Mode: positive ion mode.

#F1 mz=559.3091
70.0655   10 <C4H8N+>
84.0445   28 <C4H6NO+>
86.0965   44 <C5H12N+>
90.0550   12 <C3H8NO2+>
101.0710   77 <C4H9N2O+>
196.1446   10 <C10H18N3O+>
197.1287   13 <C10H17N2O2+>
201.1235   100 <C9H17N2O3+>
214.1551   8 <C10H20N3O2+>
229.1185   33 <C10H17N2O4+>
242.1501   9 <C11H20N3O3+>
246.1450   8 <C10H20N3O4+>
313.1870   13
357.1772   36 <C15H25N4O6+>
Annotation: Likely formula C24H42N6O9 ([M+H]+, ion C24H43N6O9+). Elutes at 158 s.
Ranked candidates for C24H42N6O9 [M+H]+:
- 0.10 CC(C)CC(NC(=O)C(N)CC(=O)O)C(=O)NC(CCC(N)=O)C(=O)NC(CC(C)C)C(=O)NC(C)C(=O)O (in silico)
- 0.90 not listed

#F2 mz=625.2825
70.0655   19 <C4H8N+>
86.0966   76 <C5H12N+>
87.0554   8 <C3H7N2O+>
110.0714   6 <C5H8N3+>
120.0809   40 <C8H10N+>
162.0916   10 <C10H12NO+>
201.1234   13 <C9H17N2O3+>
207.1130   100 <C11H15N2O2+>
219.1341   7 <C9H19N2O4+>
235.1078   29 <C12H15N2O3+>
275.1752   7 <C16H23N2O2+>
292.1291   9 <C14H18N3O4+>
320.1244   9 <C15H18N3O5+>
407.1565   15
Annotation: Ion formula probably C27H41N6O11+. Elutes at 158 s.

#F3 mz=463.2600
70.0655   23 <C4H8N+>
72.0811   26 <C4H10N+>
86.0966   100 <C5H12N+>
110.0713   10 <C5H8N3+>
120.0809   8 <C8H10N+>
128.1072   6 <C7H14NO+>
150.0584   9 <C5H12NO2S+>
173.1287   12 <C8H17N2O2+>
183.1130   11 <C9H15N2O2+>
187.1442   17 <C9H19N2O2+>
201.1235   12 <C9H17N2O3+>
215.1392   7 <C10H19N2O3+>
263.1424   18 <C11H23N2O3S+>
296.1966   8 <C15H26N3O3+>
Annotation: Likely formula C20H38N4O6S ([M+H]+, ion C20H39N4O6S+). Elutes at 158 s.

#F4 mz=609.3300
70.0655   93 <C4H8N+>
72.0812   31 <C4H10N+>
84.0445   26 <C4H6NO+>
86.0966   86 <C5H12N+>
101.0712   26 <C4H9N2O+>
110.0714   48 <C5H8N3+>
120.0809   69 <C8H10N+>
129.1024   28
130.0499   41 <C5H8NO3+>
147.0766   100 <C5H11N2O3+>
187.1443   71 <C9H19N2O2+>
215.1393   35 <C10H19N2O3+>
221.1286   23 <C12H17N2O2+>
294.1448   29
Annotation: Likely formula C25H46N8O8 ([M+Na]+, ion C25H46N8NaO8+). This ion alone may not settle the call. Elutes at 159 s.

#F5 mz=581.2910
70.0655   100 <C4H8N+>
72.0811   45 <C4H10N+>
84.0446   23 <C4H6NO+>
84.0810   16 <C5H10N+>
86.0966   71 <C5H12N+>
110.0714   59 <C5H8N3+>
120.0809   25 <C8H10N+>
129.1023   16
136.0759   24 <C8H10NO+>
223.1556   13 <C11H19N4O+>
251.1509   17 <C12H19N4O2+>
282.1425   18 <C11H21N3NaO4+>
466.2634   22 <C20H37N5NaO6+>
581.2839   43
Annotation: Likely formula C24H42N6O9 ([M+Na]+, ion C24H42N6NaO9+). This ion alone may not settle the call. Elutes at 159 s.

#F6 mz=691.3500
70.0655   18 <C4H8N+>
72.0810   7 <C4H10N+>
74.0603   8 <C3H8NO+>
84.0445   6 <C4H6NO+>
86.0966   48 <C5H12N+>
102.0551   13 <C4H8NO2+>
110.0714   6 <C5H8N3+>
120.0808   6 <C8H10N+>
185.0925   8 <C8H13N2O3+>
197.1286   6 <C10H17N2O2+>
201.1236   100 <C9H17N2O3+>
215.1394   19 <C10H19N2O3+>
229.1187   46 <C10H17N2O4+>
358.1614   35 <C15H24N3O7+>
Annotation: Likely formula C29H50N6O13 ([M+H]+, ion C29H51N6O13+). Elutes at 159 s.

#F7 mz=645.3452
70.0655   100 <C4H8N+>
72.0811   25 <C4H10N+>
84.0446   11 <C4H6NO+>
86.0966   91 <C5H12N+>
110.0714   13 <C5H8N3+>
129.1022   12
185.0924   12 <C8H13N2O3+>
185.1288   14 <C9H17N2O2+>
187.1444   21 <C9H19N2O2+>
201.0874   11 <C8H13N2O4+>
213.0872   25 <C9H13N2O4+>
215.1394   34 <C10H19N2O3+>
245.0768   13 <C9H13N2O6+>
318.1299   41 <C12H20N3O7+>
Annotation: Ion formula probably C28H49N6O11+. Elutes at 160 s.

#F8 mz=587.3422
70.0655   47 <C4H8N+>
72.0811   28 <C4H10N+>
84.0444   8 <C4H6NO+>
84.0810   15 <C5H10N+>
86.0965   100 <C5H12N+>
101.0711   8 <C4H9N2O+>
129.1023   22
147.1128   15 <C6H15N2O2+>
185.1648   8 <C10H21N2O+>
187.1442   29 <C9H19N2O2+>
199.1806   13 <C11H23N2O+>
215.1393   31 <C10H19N2O3+>
228.1345   11 <C10H18N3O3+>
260.1973   9 <C12H26N3O3+>
Annotation: Likely formula C26H46N6O9 ([M+H]+, ion C26H47N6O9+). This scan alone may not settle the call. Elutes at 160 s.

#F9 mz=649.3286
70.0655   99 <C4H8N+>
72.0812   100 <C4H10N+>
84.0810   19 <C5H10N+>
86.0966   60 <C5H12N+>
110.0715   18 <C5H8N3+>
120.0809   66 <C8H10N+>
129.1023   36
136.0759   12 <C8H10NO+>
157.0974   22 <C7H13N2O2+>
172.0719   12 <C6H10N3O3+>
217.1351   16
245.1290   10 <C14H17N2O2+>
319.1408   16
649.3218   20
Annotation: Likely formula C29H44N8O9 ([M+H]+, ion C29H45N8O9+). Elutes at 162 s.

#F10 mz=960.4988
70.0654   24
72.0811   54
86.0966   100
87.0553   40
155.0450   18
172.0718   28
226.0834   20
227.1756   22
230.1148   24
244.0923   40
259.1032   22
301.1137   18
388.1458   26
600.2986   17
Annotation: By mass alone: 172.0718 C6H10N3O3+, 155.0450 C6H7N2O3+, 87.0553 C3H7N2O+, 86.0966 C5H12N+, 72.0811 C4H10N+, 70.0654 C4H8N+. Often a marker: 86.0966 (leucine or isoleucine immonium), 70.0654 (proline immonium); isomers are possible. Formula: undetermined. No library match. Elutes at 162 s.

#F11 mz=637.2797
70.0655   47 <C4H8N+>
72.0810   11 <C4H10N+>
84.0809   9 <C5H10N+>
86.0965   100 <C5H12N+>
110.0715   11 <C5H8N3+>
120.0809   45 <C8H10N+>
136.0760   8 <C8H10NO+>
184.0718   14 <C7H10N3O3+>
185.0559   10 <C7H9N2O4+>
202.0822   18 <C7H12N3O4+>
230.0774   60 <C8H12N3O5+>
284.1237   8 <C12H18N3O5+>
295.1290   15 <C14H19N2O5+>
343.1616   39
Annotation: Likely formula C28H40N6O11 ([M+H]+, ion C28H41N6O11+). Elutes at 162 s.
Ranked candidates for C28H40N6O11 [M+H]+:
- 0.15 CCC(C)C(NC(=O)C(CC(=O)O)NC(=O)C(N)CC(N)=O)C(=O)NC(Cc1ccccc1)C(=O)NC(CCC(=O)O)C(=O)O (in silico)
- 0.85 not listed

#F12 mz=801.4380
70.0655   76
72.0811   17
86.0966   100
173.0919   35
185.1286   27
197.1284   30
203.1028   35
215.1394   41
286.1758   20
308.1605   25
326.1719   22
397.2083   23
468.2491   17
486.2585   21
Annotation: By mass alone: 173.0919 C7H13N2O3+, 86.0966 C5H12N+, 72.0811 C4H10N+, 70.0655 C4H8N+. Often a marker: 86.0966 (leucine or isoleucine immonium), 70.0655 (proline immonium); isomers are possible. Formula: undetermined. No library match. Elutes at 163 s.

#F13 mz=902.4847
70.0655   100 <C4H8N+>
86.0966   97 <C5H12N+>
173.0921   57 <C7H13N2O3+>
185.0923   37 <C8H13N2O3+>
185.1286   35 <C9H17N2O2+>
197.1286   42 <C10H17N2O2+>
215.1394   53 <C10H19N2O3+>
243.1339   30 <C11H19N2O4+>
286.1761   33 <C13H24N3O4+>
304.1502   67 <C12H22N3O6+>
308.1597   41
326.1711   43 <C15H24N3O5+>
375.1879   33
397.2085   44
Annotation: Ion formula probably C39H68N9O15+. Elutes at 165 s.

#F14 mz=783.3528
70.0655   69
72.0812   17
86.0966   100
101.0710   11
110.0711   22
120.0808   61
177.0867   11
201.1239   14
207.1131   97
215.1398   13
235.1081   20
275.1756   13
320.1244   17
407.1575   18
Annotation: By mass alone: 120.0808 C8H10N+, 110.0711 C5H8N3+, 101.0710 C4H9N2O+, 86.0966 C5H12N+, 72.0812 C4H10N+, 70.0655 C4H8N+. Often a marker: 120.0808 (phenylalanine immonium), 110.0711 (histidine immonium), 86.0966 (leucine or isoleucine immonium); isomers are possible. Formula: undetermined. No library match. Elutes at 165 s.

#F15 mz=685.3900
70.0655   100 <C4H8N+>
72.0811   15 <C4H10N+>
86.0966   54 <C5H12N+>
101.0711   24 <C4H9N2O+>
183.1495   60 <C10H19N2O+>
200.1395   27 <C9H18N3O2+>
211.1445   25 <C11H19N2O2+>
212.1034   15 <C9H14N3O3+>
230.1138   45 <C9H16N3O4+>
231.0978   27 <C9H15N2O5+>
248.1240   23 <C9H18N3O5+>
325.1871   18
339.2031   25
458.2617   36 <C20H36N5O7+>
Annotation: Ion formula probably C30H53N8O10+. Elutes at 166 s.

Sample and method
Source: Mus musculus
Instrument: Q Exactive
Preparation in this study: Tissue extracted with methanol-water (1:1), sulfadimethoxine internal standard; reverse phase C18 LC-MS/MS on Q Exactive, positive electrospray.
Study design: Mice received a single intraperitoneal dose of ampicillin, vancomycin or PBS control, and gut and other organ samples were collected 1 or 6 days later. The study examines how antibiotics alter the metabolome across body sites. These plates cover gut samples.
Extract: methanol-water (1:1)
Material: jejunum
Method: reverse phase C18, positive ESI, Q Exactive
Study: ABX 3D Mouse Plates 1-16
Repository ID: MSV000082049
